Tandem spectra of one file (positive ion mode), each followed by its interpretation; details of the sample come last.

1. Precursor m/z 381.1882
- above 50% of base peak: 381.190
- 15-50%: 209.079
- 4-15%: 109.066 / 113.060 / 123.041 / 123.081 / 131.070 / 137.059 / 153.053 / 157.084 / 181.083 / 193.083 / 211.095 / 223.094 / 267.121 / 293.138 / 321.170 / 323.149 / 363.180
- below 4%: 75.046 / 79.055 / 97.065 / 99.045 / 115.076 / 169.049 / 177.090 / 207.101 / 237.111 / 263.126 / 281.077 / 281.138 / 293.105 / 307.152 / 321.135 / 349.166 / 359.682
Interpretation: Tentative composition C18H30NaO7+. Retention time: 6.1 min.
Peak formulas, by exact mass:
  m/z 79.055 C6H7+
  m/z 97.065 C6H9O+
  m/z 99.045 C5H7O2+
  m/z 109.066 C7H9O+
  m/z 113.060 C6H9O2+
  m/z 115.076 C6H11O2+
  m/z 123.041 C5H8NaO2+
  m/z 131.070 C6H11O3+
  m/z 137.059 C6H10NaO2+
  m/z 153.053 C6H10NaO3+
  m/z 157.084 C6H14NaO3+
  m/z 169.049 C6H10NaO4+
  m/z 181.083 C8H14NaO3+
  m/z 193.083 C9H14NaO3+ (C9H16O4 lost)
  m/z 209.079 C9H14NaO4+ (C9H16O3 lost)
  m/z 211.095 C9H16NaO4+ (C9H14O3 lost)
  m/z 223.094 C10H16NaO4+ (C8H14O3 lost)
  m/z 237.111 C11H18NaO4+ (C7H12O3 lost)
  m/z 263.126 C13H20NaO4+ (C5H10O3 lost)
  m/z 267.121 C12H20NaO5+ (C6H10O2 lost)
  m/z 281.138 C15H21O5+ (C3H9NaO2 lost)
  m/z 293.138 C16H21O5+ (C2H9NaO2 lost)
  m/z 307.152 C15H24NaO5+ (C3H6O2 lost)
  m/z 321.170 C18H25O5+ (H5NaO2 lost)
  m/z 363.180 C18H28NaO6+ (H2O lost)
  m/z 381.190 C18H30NaO7+ precursor

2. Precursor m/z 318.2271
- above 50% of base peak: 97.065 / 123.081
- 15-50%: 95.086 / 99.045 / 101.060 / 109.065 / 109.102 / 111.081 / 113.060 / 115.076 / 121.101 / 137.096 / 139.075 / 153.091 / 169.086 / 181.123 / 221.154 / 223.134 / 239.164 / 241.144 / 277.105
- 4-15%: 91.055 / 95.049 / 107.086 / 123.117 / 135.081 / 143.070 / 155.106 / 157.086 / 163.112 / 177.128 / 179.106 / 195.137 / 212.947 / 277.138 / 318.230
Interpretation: Tentative composition C16H32NO5+. Retention time: 6.4 min.
Peak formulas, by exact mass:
  m/z 91.055 C7H7+
  m/z 95.049 C6H7O+
  m/z 95.086 C7H11+
  m/z 97.065 C6H9O+
  m/z 99.045 C5H7O2+
  m/z 101.060 C5H9O2+
  m/z 107.086 C8H11+
  m/z 109.065 C7H9O+
  m/z 109.102 C8H13+
  m/z 111.081 C7H11O+
  m/z 113.060 C6H9O2+
  m/z 115.076 C6H11O2+
  m/z 121.101 C9H13+ (C7H19NO5 lost)
  m/z 123.117 C9H15+ (C7H17NO5 lost)
  m/z 135.081 C9H11O+ (C7H21NO4 lost)
  m/z 137.096 C9H13O+ (C7H19NO4 lost)
  m/z 139.075 C8H11O2+ (C8H21NO3 lost)
  m/z 143.070 C7H11O3+ (C9H21NO2 lost)
  m/z 153.091 C9H13O2+ (C7H19NO3 lost)
  m/z 155.106 C9H15O2+ (C7H17NO3 lost)
  m/z 157.086 C8H13O3+ (C8H19NO2 lost)
  m/z 163.112 C11H15O+ (C5H17NO4 lost)
  m/z 169.086 C9H13O3+ (C7H19NO2 lost)
  m/z 221.154 C14H21O2+ (C2H11NO3 lost)
  m/z 223.134 C13H19O3+ (C3H13NO2 lost)
  m/z 239.164 C14H23O3+ (C2H9NO2 lost)
  m/z 241.144 C13H21O4+ (C3H11NO lost)
  m/z 318.230 C16H32NO5+ precursor

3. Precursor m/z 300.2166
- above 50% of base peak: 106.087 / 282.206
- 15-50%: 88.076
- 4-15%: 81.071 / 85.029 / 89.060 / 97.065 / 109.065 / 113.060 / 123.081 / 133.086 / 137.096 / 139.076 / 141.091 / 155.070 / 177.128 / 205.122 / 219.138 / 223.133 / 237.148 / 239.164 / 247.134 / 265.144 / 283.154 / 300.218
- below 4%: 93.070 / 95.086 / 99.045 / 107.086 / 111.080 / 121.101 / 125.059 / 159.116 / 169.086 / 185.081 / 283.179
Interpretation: Tentatively the lipid FA 12:2;O amide of diethanolamine (C16H29NO4, [M+H]+). Retention time: 6.4 min.
Peak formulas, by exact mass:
  m/z 81.071 C6H9+
  m/z 85.029 C4H5O2+
  m/z 88.076 C4H10NO+
  m/z 97.065 C6H9O+
  m/z 106.087 C4H12NO2+ (C12H18O2 lost)
  m/z 109.065 C7H9O+ (C9H21NO3 lost)
  m/z 113.060 C6H9O2+ (C10H21NO2 lost)
  m/z 137.096 C9H13O+ (C7H17NO3 lost)
  m/z 139.076 C8H11O2+ (C8H19NO2 lost)
  m/z 141.091 C8H13O2+ (C8H17NO2 lost)
  m/z 155.070 C8H11O3+ (C8H19NO lost)
  m/z 205.122 C13H17O2+ (C3H13NO2 lost)
  m/z 219.138 C14H19O2+ (C2H11NO2 lost)
  m/z 223.133 C13H19O3+ (C3H11NO lost)
  m/z 237.148 C14H21O3+ (C2H9NO lost)
  m/z 239.164 C14H23O3+ (C2H7NO lost)
  m/z 282.206 C16H28NO3+ (H2O lost)
  m/z 300.218 C16H30NO4+ precursor

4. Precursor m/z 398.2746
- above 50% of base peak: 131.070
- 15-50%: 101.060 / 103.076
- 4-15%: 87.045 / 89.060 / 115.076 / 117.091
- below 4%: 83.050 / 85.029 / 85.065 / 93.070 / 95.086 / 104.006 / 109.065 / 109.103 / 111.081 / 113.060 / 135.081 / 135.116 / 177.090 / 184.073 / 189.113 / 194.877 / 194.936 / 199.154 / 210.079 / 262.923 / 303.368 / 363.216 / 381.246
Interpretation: Ion C18H40NO8+, likely [M+NH4]+ of C18H36O8; structure open. Retention time: 6.5 min.
Peak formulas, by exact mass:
  m/z 87.045 C4H7O2+
  m/z 89.060 C4H9O2+
  m/z 101.060 C5H9O2+
  m/z 103.076 C5H11O2+
  m/z 115.076 C6H11O2+
  m/z 117.091 C6H13O2+
  m/z 131.070 C6H11O3+

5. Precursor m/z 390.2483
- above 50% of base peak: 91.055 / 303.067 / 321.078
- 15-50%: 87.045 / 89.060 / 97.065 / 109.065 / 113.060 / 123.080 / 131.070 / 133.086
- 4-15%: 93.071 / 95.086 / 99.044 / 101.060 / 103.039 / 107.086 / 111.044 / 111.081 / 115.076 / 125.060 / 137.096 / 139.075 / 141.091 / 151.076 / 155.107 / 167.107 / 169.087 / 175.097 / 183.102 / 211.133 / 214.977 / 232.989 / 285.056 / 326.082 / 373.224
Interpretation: Small ions: 169.087 C9H13O3+, 155.107 C9H15O2+, 151.076 C9H11O2+, 133.086 C6H13O3+, 131.070 C6H11O3+, 125.060 C7H9O2+, 115.076 C6H11O2+, 113.060 C6H9O2+, 111.081 C7H11O+, 111.044 C6H7O2+, 109.065 C7H9O+, 107.086 C8H11+, 103.039 C4H7O3+, 101.060 C5H9O2+, 99.044 C5H7O2+, 97.065 C6H9O+, 95.086 C7H11+, 93.071 C7H9+, 91.055 C7H7+, 89.060 C4H9O2+, 87.045 C4H7O2+. Commonly read as 133.086 (polyethylene glycol unit), 91.055 (benzyl or tropylium), 89.060 (polyethylene glycol unit), though other structures fit. Retention time: 6.5 min.

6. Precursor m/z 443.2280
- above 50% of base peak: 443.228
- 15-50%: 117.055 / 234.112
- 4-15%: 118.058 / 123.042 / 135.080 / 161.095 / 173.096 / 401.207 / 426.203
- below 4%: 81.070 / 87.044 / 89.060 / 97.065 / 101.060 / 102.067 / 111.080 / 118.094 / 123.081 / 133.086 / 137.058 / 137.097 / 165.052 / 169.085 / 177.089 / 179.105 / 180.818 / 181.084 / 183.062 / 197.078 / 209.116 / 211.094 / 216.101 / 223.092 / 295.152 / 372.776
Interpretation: Tentative composition C23H31N4O5+. Retention time: 6.5 min.
Peak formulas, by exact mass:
  m/z 81.070 C6H9+
  m/z 87.044 C4H7O2+
  m/z 97.065 C6H9O+
  m/z 101.060 C5H9O2+
  m/z 102.067 C3H8N3O+
  m/z 111.080 C7H11O+
  m/z 117.055 C5H9O3+
  m/z 135.080 C9H11O+
  m/z 137.058 C6H7N3O+•
  m/z 137.097 C9H13O+
  m/z 161.095 C9H11N3+•
  m/z 173.096 C12H13O+
  m/z 216.101 C11H12N4O+•
  m/z 234.112 C13H16NO3+
  m/z 401.207 C22H29N2O5+ (CH2N2 lost)
  m/z 426.203 C23H28N3O5+ (NH3 lost)
  m/z 443.228 C23H31N4O5+ precursor

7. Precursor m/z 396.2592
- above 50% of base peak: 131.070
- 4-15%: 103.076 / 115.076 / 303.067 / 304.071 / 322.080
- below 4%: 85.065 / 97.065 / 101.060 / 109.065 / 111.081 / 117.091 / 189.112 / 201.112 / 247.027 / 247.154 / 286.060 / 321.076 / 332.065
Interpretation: Tentative composition C18H38NO8+. Retention time: 6.5 min.
Peak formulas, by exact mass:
  m/z 103.076 C5H11O2+
  m/z 115.076 C6H11O2+
  m/z 131.070 C6H11O3+

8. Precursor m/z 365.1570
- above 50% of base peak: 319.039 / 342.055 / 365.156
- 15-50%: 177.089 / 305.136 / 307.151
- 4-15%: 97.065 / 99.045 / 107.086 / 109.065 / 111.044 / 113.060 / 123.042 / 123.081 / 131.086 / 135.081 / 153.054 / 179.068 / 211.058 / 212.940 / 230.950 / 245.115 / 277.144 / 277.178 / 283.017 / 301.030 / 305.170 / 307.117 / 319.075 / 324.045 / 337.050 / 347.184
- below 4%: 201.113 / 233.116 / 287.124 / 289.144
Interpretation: Tentative composition C17H26NaO7+. Retention time: 6.5 min.

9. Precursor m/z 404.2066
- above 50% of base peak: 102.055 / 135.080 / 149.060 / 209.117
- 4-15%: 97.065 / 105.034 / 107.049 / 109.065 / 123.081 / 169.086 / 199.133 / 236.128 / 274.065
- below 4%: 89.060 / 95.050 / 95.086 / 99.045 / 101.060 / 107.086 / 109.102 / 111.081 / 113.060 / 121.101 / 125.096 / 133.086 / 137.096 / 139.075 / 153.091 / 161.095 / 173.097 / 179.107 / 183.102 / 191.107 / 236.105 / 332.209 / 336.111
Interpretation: Ion C22H30NO6+, likely [M+H]+ of C22H29NO6; structure open. Likely class: Benzene and substituted derivatives. Retention time: 6.6 min.
Peak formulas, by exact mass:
  m/z 97.065 C6H9O+
  m/z 102.055 C4H8NO2+
  m/z 105.034 C7H5O+
  m/z 107.049 C7H7O+
  m/z 109.065 C7H9O+
  m/z 135.080 C9H11O+
  m/z 149.060 C9H9O2+
  m/z 169.086 C9H13O3+
  m/z 199.133 C11H19O3+
  m/z 209.117 C12H17O3+ (C10H13NO3 lost)

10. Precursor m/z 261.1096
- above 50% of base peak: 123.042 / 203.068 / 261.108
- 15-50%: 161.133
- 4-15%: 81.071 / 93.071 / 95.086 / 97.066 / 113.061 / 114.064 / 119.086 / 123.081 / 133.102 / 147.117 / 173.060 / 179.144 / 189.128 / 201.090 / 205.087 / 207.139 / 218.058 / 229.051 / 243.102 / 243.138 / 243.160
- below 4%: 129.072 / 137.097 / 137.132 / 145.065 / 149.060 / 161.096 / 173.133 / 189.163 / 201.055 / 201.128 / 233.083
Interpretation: Small ions: 161.133 C12H17+, 133.102 C10H13+, 119.086 C9H11+, 113.061 C6H9O2+, 97.066 C6H9O+. Formula candidates: C13H18NaO4+ 0.16. Retention time: 6.6 min.

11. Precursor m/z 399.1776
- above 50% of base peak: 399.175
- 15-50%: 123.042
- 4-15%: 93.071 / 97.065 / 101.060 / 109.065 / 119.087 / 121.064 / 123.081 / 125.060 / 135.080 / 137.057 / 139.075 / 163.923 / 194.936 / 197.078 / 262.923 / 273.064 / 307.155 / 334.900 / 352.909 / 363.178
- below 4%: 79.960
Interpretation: Small ions: 125.060 C7H9O2+, 109.065 C7H9O+, 101.060 C5H9O2+, 97.065 C6H9O+, 93.071 C7H9+. Retention time: 6.7 min.

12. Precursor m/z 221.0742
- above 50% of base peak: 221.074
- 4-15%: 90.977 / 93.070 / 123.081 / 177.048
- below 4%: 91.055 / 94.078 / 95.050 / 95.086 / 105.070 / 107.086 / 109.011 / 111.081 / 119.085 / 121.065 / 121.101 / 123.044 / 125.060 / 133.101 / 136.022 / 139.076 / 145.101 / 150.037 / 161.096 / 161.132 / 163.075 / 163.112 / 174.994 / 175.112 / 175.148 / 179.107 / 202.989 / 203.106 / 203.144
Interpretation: Tentative composition C11H13N2OS+. The call may need more than this one scan. Retention time: 6.7 min.
Peak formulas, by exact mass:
  m/z 91.055 C7H7+ (C4H6N2OS lost)
  m/z 93.070 C7H9+ (C4H4N2OS lost)
  m/z 95.050 C6H7O+ (C5H6N2S lost)
  m/z 95.086 C7H11+ (C4H2N2OS lost)
  m/z 105.070 C8H9+ (C3H4N2OS lost)
  m/z 107.086 C8H11+ (C3H2N2OS lost)
  m/z 109.011 C6H5S+ (C5H8N2O lost)
  m/z 111.081 C7H11O+ (C4H2N2S lost)
  m/z 119.085 C9H11+ (C2H2N2OS lost)
  m/z 121.065 C8H9O+ (C3H4N2S lost)
  m/z 121.101 C9H13+ (C2N2OS lost)
  m/z 133.101 C10H13+ (CN2OS lost)
  m/z 136.022 C7H6NS+ (C4H7NO lost)
  m/z 145.101 C11H13+ (N2OS lost)
  m/z 150.037 C8H8NS+ (C3H5NO lost)
  m/z 161.096 C11H13O+ (N2S lost)
  m/z 177.048 C9H9N2S+ (C2H4O lost)
  m/z 221.074 C11H13N2OS+ precursor

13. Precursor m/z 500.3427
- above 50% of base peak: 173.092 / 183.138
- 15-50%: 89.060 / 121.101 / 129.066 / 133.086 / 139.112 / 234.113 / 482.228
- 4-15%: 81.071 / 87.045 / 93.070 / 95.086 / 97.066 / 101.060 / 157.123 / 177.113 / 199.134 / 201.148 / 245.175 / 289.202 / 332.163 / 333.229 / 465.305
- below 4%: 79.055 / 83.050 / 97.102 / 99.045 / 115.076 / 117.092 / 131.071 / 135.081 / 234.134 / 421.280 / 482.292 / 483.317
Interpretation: Tentative composition C23H50NO10+. A better scan would help confirm this. Retention time: 6.9 min.
Peak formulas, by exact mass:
  m/z 81.071 C6H9+
  m/z 87.045 C4H7O2+
  m/z 89.060 C4H9O2+
  m/z 93.070 C7H9+
  m/z 95.086 C7H11+
  m/z 97.066 C6H9O+
  m/z 101.060 C5H9O2+
  m/z 121.101 C9H13+
  m/z 133.086 C6H13O3+
  m/z 139.112 C9H15O+
  m/z 157.123 C9H17O2+
  m/z 177.113 C8H17O4+
  m/z 183.138 C11H19O2+
  m/z 199.134 C11H19O3+
  m/z 201.148 C11H21O3+
  m/z 234.113 C13H16NO3+
  m/z 245.175 C13H25O4+
  m/z 465.305 C23H45O9+ (H2O + NH3 lost)

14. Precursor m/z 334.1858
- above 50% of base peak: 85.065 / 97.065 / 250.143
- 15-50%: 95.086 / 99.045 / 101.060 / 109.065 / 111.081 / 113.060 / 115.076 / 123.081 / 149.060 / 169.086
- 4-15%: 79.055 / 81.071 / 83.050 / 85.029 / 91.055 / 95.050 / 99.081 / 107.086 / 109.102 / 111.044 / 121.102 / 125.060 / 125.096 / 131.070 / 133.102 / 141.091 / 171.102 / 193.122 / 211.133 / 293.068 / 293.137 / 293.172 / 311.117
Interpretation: Composition C15H28NO7+; not identified further. A better scan would help confirm this. Retention time: 6.9 min.
Peak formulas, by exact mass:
  m/z 79.055 C6H7+
  m/z 81.071 C6H9+
  m/z 83.050 C5H7O+
  m/z 85.029 C4H5O2+
  m/z 85.065 C5H9O+
  m/z 91.055 C7H7+
  m/z 95.050 C6H7O+
  m/z 95.086 C7H11+
  m/z 97.065 C6H9O+
  m/z 99.045 C5H7O2+
  m/z 99.081 C6H11O+
  m/z 101.060 C5H9O2+
  m/z 107.086 C8H11+
  m/z 109.065 C7H9O+
  m/z 109.102 C8H13+
  m/z 111.044 C6H7O2+
  m/z 111.081 C7H11O+
  m/z 113.060 C6H9O2+
  m/z 115.076 C6H11O2+
  m/z 121.102 C9H13+
  m/z 125.060 C7H9O2+
  m/z 125.096 C8H13O+
  m/z 131.070 C6H11O3+
  m/z 133.102 C10H13+
  m/z 141.091 C8H13O2+ (C7H15NO5 lost)
  m/z 149.060 C9H9O2+ (C6H19NO5 lost)
  m/z 169.086 C9H13O3+ (C6H15NO4 lost)
  m/z 171.102 C9H15O3+ (C6H13NO4 lost)
  m/z 193.122 C12H17O2+ (C3H11NO5 lost)
  m/z 211.133 C12H19O3+ (C3H9NO4 lost)
  m/z 250.143 C14H20NO3+ (CH8O4 lost)

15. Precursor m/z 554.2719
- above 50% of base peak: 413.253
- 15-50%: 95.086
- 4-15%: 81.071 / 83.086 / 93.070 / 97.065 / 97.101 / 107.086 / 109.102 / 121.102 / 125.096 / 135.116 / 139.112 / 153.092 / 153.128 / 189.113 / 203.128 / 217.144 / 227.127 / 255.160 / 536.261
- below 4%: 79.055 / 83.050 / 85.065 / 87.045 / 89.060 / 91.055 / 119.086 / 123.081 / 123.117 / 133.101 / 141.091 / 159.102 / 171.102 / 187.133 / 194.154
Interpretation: Formula candidates: C29H41NNaO8+ 0.50. If right, neutral C29H41NO8, [M+Na]+. If C29H41NNaO8+: assigned ions: 536.261 C29H39NNaO7+, 255.160 C14H23O4+, 217.144 C11H21O4+, 203.128 C10H19O4+, 189.113 C9H17O4+, 153.128 C10H17O+, 153.092 C9H13O2+, 139.112 C9H15O+, 135.116 C10H15+, 125.096 C8H13O+, 121.102 C9H13+, 109.102 C8H13+, 107.086 C8H11+, 97.101 C7H13+, 97.065 C6H9O+, 95.086 C7H11+, 93.070 C7H9+, 83.086 C6H11+, 81.071 C6H9+. Retention time: 7.0 min.

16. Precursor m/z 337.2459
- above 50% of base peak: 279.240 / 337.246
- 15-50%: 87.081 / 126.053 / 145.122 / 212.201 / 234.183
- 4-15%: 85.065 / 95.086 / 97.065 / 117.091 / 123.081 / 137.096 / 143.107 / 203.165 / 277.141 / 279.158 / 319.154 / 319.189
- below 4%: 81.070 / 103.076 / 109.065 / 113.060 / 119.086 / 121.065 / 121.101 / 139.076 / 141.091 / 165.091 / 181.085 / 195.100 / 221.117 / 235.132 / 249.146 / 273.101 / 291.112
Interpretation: Small ions: 145.122 C8H17O2+, 121.101 C9H13+, 121.065 C8H9O+, 119.086 C9H11+, 117.091 C6H13O2+, 109.065 C7H9O+, 103.076 C5H11O2+, 97.065 C6H9O+, 95.086 C7H11+, 87.081 C5H11O+, 85.065 C5H9O+, 81.070 C6H9+. Retention time: 7.1 min.

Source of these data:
Mass spectrometer: Q Exactive
Study design: Twenty-five common xenobiotics were spiked at several amounts into coastal seawater and stored at pH 2 or pH 7 for 20 h. Samples were then extracted on PPL resin to test extraction efficiency and possible hydrolytic degradation.
Run type: blank
Dataset: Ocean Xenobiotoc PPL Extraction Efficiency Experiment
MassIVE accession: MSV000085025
